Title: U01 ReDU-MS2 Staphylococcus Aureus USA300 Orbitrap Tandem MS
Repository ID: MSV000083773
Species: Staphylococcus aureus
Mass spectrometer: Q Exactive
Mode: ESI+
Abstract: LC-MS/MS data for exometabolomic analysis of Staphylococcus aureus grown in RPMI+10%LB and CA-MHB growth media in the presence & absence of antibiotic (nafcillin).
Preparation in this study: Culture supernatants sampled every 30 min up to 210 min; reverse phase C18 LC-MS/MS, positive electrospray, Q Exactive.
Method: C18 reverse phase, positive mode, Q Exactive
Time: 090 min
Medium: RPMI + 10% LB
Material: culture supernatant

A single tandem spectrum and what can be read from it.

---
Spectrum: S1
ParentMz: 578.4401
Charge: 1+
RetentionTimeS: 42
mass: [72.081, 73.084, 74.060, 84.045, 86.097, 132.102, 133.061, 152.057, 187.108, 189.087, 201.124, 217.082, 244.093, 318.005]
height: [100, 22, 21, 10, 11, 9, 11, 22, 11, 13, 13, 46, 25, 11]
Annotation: Low-mass fragments fit 132.102 C6H14NO2+, 86.097 C5H12N+, 84.045 C4H6NO+, 74.060 C3H8NO+, 72.081 C4H10N+.
